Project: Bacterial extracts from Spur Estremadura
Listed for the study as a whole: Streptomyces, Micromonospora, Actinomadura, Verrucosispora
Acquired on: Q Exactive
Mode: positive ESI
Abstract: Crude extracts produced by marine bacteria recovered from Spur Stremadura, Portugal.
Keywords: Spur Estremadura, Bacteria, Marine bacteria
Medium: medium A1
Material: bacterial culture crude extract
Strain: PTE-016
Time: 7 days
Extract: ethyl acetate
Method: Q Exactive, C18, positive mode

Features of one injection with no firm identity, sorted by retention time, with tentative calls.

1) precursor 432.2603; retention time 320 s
* (312.1701,999) C18H22N3O2+
* (415.2333,830) C22H31N4O4+ loss of NH3
* (302.1495,361) C16H20N3O3+
* (256.1804,348) C16H22N3+
* (199.1438,294) C10H19N2O2+
* (171.1489,265) C9H19N2O+
* (330.1806,217) C18H24N3O3+
* (238.1546,211) C12H20N3O2+
* (217.0968,206) C12H13N2O2+
* (189.1019,153) C11H13N2O+
* (358.2117,153) C20H28N3O3+ loss of C2H6N2O
* (132.0806,102) C9H10N+
* (210.1597,71) C11H20N3O+
* (115.0867,67) C5H11N2O+
* (284.1752,58) C17H22N3O+
* (86.0969,47) C5H12N+
* (327.1698,40)
* (301.1540,40)
* (188.0703,39)
* (143.0813,30)
* (397.2231,23)
* (91.0545,21)
Interpretation: Tentatively Tentoxin, CC(C)CC1NC(=O)C(C)N(C)C(=O)CNC(=O)C(=Cc2ccccc2)N(C)C1=O or a related isomer (C22H30N4O4, [M+NH4]+). Class: Carboxylic acids and derivatives. Confidence 0.63.
Ranked candidates for C22H30N4O4 [M+NH4]+: Tentoxin, CC(C)CC1NC(=O)C(C)N(C)C(=O)CNC(=O)C(=Cc2ccccc2)N(C)C1=O 0.63 | not listed 0.37

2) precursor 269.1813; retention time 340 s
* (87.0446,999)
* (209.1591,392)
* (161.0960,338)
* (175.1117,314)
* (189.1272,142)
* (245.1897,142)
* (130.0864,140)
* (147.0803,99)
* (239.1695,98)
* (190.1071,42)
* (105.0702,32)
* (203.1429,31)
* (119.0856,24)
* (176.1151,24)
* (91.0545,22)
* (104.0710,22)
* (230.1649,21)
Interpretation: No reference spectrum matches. Formula: undetermined. Precursor loses C2H4O2 to 209.1591.

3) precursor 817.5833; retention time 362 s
* (392.2791,999)
* (175.1115,625) C12H15O+
* (161.0959,489) C11H13O+
* (670.3580,294)
* (355.2628,256) C24H35O2+
* (189.1272,202) C13H17O+
* (87.0445,144) C4H7O2+
* (147.0803,142) C10H11O+
* (245.1897,112) C17H25O+
* (373.2731,107) C24H37O3+
* (149.0232,98) C8H5O3+
* (374.2683,94)
* (193.0493,69) C10H9O4+
* (426.1750,64)
* (105.0701,64) C8H9+
* (133.1010,49) C10H13+
* (130.0863,49)
* (119.0856,45) C9H11+
* (89.0601,42)
* (203.1429,41) C14H19O+
* (147.1167,40)
* (151.0753,35)
* (150.0264,34)
* (91.0546,29)
* (146.0813,27)
* (194.0528,26)
* (227.1789,26)
* (161.1317,25)
* (628.3468,24)
* (281.1014,24)
* (133.0649,23)
* (434.2892,23)
* (165.0910,23)
* (157.1013,22)
Interpretation: Ion formula probably C48H81O10+. This scan alone may not settle the call. Confidence 0.85.
Ranked candidates for C24H40O5 [2M+H]+: cholic acid, CC(CCC(=O)O)C1CCC2C3C(O)CC4CC(O)CCC4(C)C3CC(O)C12C 0.30 | not listed 0.70
